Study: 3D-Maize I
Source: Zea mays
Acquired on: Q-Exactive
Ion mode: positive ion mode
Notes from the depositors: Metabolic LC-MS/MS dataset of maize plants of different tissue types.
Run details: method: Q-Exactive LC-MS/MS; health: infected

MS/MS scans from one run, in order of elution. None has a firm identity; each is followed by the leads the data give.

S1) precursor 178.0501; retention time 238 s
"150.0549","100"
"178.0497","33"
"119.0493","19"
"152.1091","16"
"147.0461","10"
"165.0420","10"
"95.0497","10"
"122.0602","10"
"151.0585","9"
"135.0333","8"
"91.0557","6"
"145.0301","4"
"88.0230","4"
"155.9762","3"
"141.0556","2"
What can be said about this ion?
Likely formula C9H7NO3 ([M+H]+, ion C9H8NO3+). Confidence 0.79.
Possible structures for C9H7NO3 [M+H]+ (probability): 5-Methoxyisatin, COc1ccc2c(c1)C(=O)C(=O)N2 0.18; something else 0.82
Annotated peaks: 178.0497 C9H8NO3+ precursor; 165.0420 C8H7NO3+•; 150.0549 C8H8NO2+ loss of CO; 122.0602 C7H8NO+ loss of C2O2; 119.0493 C8H7O+ loss of CHNO2; 95.0497 C6H7O+ loss of C3HNO2

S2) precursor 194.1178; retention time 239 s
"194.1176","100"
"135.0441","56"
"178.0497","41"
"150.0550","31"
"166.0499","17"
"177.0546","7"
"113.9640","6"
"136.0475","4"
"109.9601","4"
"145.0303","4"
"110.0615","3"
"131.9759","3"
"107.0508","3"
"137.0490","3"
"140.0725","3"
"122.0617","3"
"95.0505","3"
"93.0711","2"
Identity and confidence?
Likely formula C11H15NO2 ([M+H]+, ion C11H16NO2+). Confidence 0.72.
Annotated peaks: 194.1176 C11H16NO2+ precursor; 150.0550 C8H8NO2+ loss of C3H8; 135.0441 C8H7O2+ loss of C3H9N; 95.0505 C6H7O+ loss of C5H9NO; 93.0711 C7H9+

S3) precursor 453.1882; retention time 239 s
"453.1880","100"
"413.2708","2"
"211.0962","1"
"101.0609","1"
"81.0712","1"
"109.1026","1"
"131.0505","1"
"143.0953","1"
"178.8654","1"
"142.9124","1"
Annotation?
Ion formula probably C24H30NaO7+. This ion alone may not settle the call. Confidence 0.65.
Annotated peaks: 453.1880 C24H30NaO7+ precursor; 131.0505 C9H7O+; 109.1026 C8H13+; 101.0609 C5H9O2+; 81.0712 C6H9+

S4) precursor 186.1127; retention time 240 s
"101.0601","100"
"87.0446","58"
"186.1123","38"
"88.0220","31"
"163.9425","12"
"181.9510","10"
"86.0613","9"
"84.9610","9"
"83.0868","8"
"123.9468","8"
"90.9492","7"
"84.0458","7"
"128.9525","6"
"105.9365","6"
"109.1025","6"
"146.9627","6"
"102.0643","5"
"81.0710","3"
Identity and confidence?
Ion formula probably C9H16NO3+. Confidence 0.78.
Annotated peaks: 186.1123 C9H16NO3+ precursor; 109.1025 C8H13+ loss of CH3NO3; 101.0601 C5H9O2+ loss of C4H7NO; 87.0446 C4H7O2+ loss of C5H9NO; 86.0613 C4H8NO+; 83.0868 C6H11+

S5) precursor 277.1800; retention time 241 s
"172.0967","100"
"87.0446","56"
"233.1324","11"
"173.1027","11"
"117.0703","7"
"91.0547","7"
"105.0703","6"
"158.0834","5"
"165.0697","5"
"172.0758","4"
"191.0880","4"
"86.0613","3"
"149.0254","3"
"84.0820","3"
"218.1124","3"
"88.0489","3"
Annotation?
Ion formula probably C17H25O3+. The call may need more than this one scan. Some main peaks are unassigned, so the spectrum may be mixed.

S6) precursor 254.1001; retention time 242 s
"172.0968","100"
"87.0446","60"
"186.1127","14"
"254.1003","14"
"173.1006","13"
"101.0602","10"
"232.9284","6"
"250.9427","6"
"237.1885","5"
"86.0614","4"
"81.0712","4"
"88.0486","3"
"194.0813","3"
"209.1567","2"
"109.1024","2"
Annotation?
Tentatively 2-[acetyl(2-acetyloxyethyl)amino]ethyl acetate, CC(=O)OCCN(CCOC(C)=O)C(C)=O (C10H17NO5, [M+Na]+). Likely class: Carboxylic acids and derivatives. Confidence 0.63.
Possible structures for C10H17NO5 [M+Na]+ (probability): 2-[acetyl(2-acetyloxyethyl)amino]ethyl acetate, CC(=O)OCCN(CCOC(C)=O)C(C)=O 0.63; something else 0.37
Annotated peaks: 254.1003 C10H17NNaO5+ precursor; 186.1127 C9H16NO3+ loss of CHNaO2; 172.0968 C8H14NO3+ loss of C2H3NaO2; 101.0602 C5H9O2+; 87.0446 C4H7O2+; 81.0712 C6H9+

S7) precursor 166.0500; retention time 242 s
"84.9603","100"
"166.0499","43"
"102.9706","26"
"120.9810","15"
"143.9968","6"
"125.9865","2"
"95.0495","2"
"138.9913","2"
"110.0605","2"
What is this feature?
Likely calcium adduct ion: CaC2H12N3O3+. Confidence 0.59.

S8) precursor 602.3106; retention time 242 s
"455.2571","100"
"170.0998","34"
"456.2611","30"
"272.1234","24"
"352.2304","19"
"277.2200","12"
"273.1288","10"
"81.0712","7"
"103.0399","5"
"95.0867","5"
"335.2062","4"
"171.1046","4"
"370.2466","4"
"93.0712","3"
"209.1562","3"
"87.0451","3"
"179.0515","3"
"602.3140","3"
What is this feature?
Fragments with one fitting formula: 103.0399 C4H7O3+, 81.0712 C6H9+. No formula scored well. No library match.

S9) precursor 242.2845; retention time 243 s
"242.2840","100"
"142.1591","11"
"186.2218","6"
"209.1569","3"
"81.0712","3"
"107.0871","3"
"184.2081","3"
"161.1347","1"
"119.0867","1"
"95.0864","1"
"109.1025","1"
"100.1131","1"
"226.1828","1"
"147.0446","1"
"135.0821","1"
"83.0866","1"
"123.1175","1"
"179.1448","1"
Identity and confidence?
Likely Tetrabutylammonium, CCCC[N+](CCCC)(CCCC)CCCC (C16H36N, [M]+). Likely class: Organonitrogen compounds. Confidence 0.79.
Possible structures for C16H36N [M]+ (probability): Tetrabutylammonium, CCCC[N+](CCCC)(CCCC)CCCC 0.79; something else 0.21
Annotated peaks: 242.2840 C16H36N+ precursor; 186.2218 C12H28N+ loss of C4H8; 142.1591 C9H20N+; 100.1131 C6H14N+; 83.0866 C6H11+

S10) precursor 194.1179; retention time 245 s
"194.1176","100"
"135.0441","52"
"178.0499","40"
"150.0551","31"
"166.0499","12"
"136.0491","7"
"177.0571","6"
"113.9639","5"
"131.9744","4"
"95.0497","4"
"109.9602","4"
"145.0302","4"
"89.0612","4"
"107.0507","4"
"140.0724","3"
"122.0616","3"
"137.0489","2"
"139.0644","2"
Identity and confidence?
Likely formula C11H15NO2 ([M+H]+, ion C11H16NO2+). Confidence 0.71.
Annotated peaks: 194.1176 C11H16NO2+ precursor; 150.0551 C8H8NO2+ loss of C3H8; 135.0441 C8H7O2+ loss of C3H9N; 95.0497 C6H7O+ loss of C5H9NO

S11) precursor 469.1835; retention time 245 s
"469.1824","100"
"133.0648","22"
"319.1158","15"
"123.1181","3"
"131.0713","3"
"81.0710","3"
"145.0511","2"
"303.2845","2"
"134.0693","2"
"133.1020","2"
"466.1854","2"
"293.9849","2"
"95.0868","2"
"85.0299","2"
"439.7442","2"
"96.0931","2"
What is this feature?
Ion formula probably C24H30NaO8+. Confidence 0.61.
Annotated peaks: 469.1824 C24H30NaO8+ precursor; 319.1158 C15H20NaO6+; 145.0511 C6H9O4+; 133.1020 C10H13+; 133.0648 C9H9O+; 131.0713 C6H11O3+; 123.1181 C9H15+; 95.0868 C7H11+; 81.0710 C6H9+

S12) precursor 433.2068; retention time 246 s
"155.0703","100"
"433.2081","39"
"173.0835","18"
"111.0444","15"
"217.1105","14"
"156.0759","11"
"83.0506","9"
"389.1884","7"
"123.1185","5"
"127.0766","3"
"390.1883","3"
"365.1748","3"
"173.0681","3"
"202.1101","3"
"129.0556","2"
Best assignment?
Ion formula probably C20H33O10+. This ion alone may not settle the call. Confidence 0.63.
Annotated peaks: 433.2081 C20H33O10+ precursor; 155.0703 C8H11O3+; 111.0444 C6H7O2+

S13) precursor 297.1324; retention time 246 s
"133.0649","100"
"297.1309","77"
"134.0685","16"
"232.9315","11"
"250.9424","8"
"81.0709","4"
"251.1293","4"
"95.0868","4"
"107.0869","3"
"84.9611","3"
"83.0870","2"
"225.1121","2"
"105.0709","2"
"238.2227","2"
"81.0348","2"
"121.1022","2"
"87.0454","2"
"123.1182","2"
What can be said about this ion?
Formula candidates: C15H21O6+, score 0.84. If right, neutral C15H20O6, [M+H]+. Assuming C15H21O6+: fragment formulas: 251.1293 C14H19O4+, 133.0649 C9H9O+, 95.0868 C7H11+, 81.0709 C6H9+. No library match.

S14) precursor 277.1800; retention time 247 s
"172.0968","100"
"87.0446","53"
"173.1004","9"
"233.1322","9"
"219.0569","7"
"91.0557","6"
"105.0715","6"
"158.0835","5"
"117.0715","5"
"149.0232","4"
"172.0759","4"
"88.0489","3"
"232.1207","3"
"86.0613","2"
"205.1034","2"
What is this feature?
Ion formula probably C17H25O3+. The call may need more than this one scan. Some main peaks are unassigned, so the spectrum may be mixed.

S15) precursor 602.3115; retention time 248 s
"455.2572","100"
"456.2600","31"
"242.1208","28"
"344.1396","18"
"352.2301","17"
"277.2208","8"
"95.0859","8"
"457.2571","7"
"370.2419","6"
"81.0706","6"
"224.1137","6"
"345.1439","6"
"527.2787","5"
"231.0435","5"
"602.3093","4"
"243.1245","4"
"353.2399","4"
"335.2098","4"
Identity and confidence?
Fragments with one fitting formula: 95.0859 C7H11+, 81.0706 C6H9+. No formula scored well. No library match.

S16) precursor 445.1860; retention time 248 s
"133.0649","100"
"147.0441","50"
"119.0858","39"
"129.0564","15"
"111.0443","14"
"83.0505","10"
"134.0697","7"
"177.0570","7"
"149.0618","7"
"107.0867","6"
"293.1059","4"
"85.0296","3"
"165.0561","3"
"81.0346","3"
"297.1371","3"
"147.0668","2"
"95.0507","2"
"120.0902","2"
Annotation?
The ion is C24H29O8+. A better scan would help confirm this. Confidence 0.96.
Annotated peaks: 147.0441 C9H7O2+; 133.0649 C9H9O+; 119.0858 C9H11+; 111.0443 C6H7O2+; 107.0867 C8H11+

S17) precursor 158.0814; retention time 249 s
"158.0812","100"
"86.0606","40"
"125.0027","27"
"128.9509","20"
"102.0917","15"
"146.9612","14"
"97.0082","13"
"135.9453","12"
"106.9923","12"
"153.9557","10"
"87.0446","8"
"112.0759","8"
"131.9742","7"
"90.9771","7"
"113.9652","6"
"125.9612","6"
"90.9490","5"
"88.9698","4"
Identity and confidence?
Ion formula probably C7H12NO3+. This ion alone may not settle the call.

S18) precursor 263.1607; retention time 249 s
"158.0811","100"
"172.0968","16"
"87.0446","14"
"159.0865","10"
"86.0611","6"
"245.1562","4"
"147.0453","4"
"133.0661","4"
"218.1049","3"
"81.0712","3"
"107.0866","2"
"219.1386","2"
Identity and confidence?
Ion formula probably C11H23N2O5+. A better scan would help confirm this. Confidence 0.77.
Annotated peaks: 172.0968 C8H14NO3+ loss of C3H9NO2; 158.0811 C7H12NO3+; 87.0446 C4H7O2+; 86.0611 C4H8NO+

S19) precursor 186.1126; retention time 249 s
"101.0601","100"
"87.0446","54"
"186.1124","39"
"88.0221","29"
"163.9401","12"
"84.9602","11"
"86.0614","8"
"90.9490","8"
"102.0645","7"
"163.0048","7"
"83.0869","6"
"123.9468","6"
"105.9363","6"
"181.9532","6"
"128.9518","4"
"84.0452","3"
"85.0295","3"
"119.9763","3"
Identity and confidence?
Ion formula probably C9H16NO3+. Confidence 0.78.
Annotated peaks: 186.1124 C9H16NO3+ precursor; 101.0601 C5H9O2+ loss of C4H7NO; 87.0446 C4H7O2+ loss of C5H9NO; 86.0614 C4H8NO+

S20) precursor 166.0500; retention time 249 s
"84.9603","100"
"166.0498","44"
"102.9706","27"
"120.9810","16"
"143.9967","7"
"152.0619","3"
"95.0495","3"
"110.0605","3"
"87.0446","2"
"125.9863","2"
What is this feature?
Likely calcium adduct ion: CaC2H12N3O3+. Confidence 0.59.

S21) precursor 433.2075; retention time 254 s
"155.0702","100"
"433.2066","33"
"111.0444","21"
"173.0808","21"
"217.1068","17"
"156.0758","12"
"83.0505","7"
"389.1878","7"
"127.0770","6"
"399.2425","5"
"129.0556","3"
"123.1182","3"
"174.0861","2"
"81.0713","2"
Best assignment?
Tentatively 1,4,7,14,17,20-hexaoxacyclohexacosane-8,13,21,26-tetrone, O=C1CCCCC(=O)OCCOCCOC(=O)CCCCC(=O)OCCOCCO1 (C20H32O10, [M+H]+). Likely class: Carboxylic acids and derivatives. Confidence 0.66.
Possible structures for C20H32O10 [M+H]+ (probability): 1,4,7,14,17,20-hexaoxacyclohexacosane-8,13,21,26-tetrone, O=C1CCCCC(=O)OCCOCCOC(=O)CCCCC(=O)OCCOCCO1 0.66; something else 0.34
Annotated peaks: 433.2066 C20H33O10+ precursor; 217.1068 C10H17O5+; 173.0808 C8H13O4+; 155.0702 C8H11O3+; 111.0444 C6H7O2+; 83.0505 C5H7O+

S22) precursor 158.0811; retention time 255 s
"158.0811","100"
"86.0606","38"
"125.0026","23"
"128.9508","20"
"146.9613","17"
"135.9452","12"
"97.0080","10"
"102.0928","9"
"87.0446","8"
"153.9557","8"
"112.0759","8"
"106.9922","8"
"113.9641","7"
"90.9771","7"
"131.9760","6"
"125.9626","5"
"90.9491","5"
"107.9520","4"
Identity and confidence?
The ion is C7H12NO3+. This ion alone may not settle the call.

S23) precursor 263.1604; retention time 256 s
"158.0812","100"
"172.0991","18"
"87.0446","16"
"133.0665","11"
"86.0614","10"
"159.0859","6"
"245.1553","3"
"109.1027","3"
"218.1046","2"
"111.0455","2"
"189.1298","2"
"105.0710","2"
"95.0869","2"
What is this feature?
Ion formula probably C11H23N2O5+. A better scan would help confirm this. Confidence 0.78.
Annotated peaks: 172.0991 C11H12N2+•; 158.0812 C7H12NO3+; 87.0446 C4H7O2+

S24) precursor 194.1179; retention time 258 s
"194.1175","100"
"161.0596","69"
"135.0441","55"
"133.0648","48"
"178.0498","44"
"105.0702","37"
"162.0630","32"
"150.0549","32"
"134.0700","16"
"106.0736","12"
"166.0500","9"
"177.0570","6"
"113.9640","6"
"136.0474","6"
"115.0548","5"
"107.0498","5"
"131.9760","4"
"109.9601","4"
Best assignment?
The ion is C11H16NO2+.

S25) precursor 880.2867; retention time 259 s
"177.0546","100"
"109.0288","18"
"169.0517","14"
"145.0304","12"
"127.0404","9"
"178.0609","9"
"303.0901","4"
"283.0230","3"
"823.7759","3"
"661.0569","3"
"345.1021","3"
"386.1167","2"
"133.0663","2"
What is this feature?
[M+NH4]+ of C40H46O21; a weak lead is COc1cc(C=CC(=O)OCC2OC(COC(C)=O)(OC3OC(COC(C)=O)C(O)C(OC(C)=O)C3OC(C)=O)C(OC(=O)C=Cc3ccc(O)c(OC)c3)C2O)ccc1O or something close to it. Likely class: Carboxylic acids and derivatives. Confidence 0.53.
Possible structures for C40H46O21 [M+NH4]+ (probability): COc1cc(C=CC(=O)OCC2OC(COC(C)=O)(OC3OC(COC(C)=O)C(OC(C)=O)C(O)C3OC(C)=O)C(OC(=O)C=Cc3ccc(O)c(OC)c3)C2O)ccc1O 0.30; COc1cc(C=CC(=O)OCC2OC(COC(C)=O)(OC3OC(COC(C)=O)C(O)C(OC(C)=O)C3OC(C)=O)C(OC(=O)C=Cc3ccc(O)c(OC)c3)C2O)ccc1O 0.19; COc1cc(C=CC(=O)OCC2OC(COC(C)=O)(OC3OC(COC(C)=O)C(OC(C)=O)C(OC(C)=O)C3O)C(OC(=O)C=Cc3ccc(O)c(OC)c3)C2O)ccc1O 0.09; something else 0.42
Annotated peaks: 177.0546 C10H9O3+; 169.0517 C11H7NO+•; 127.0404 C6H7O3+; 109.0288 C6H5O2+
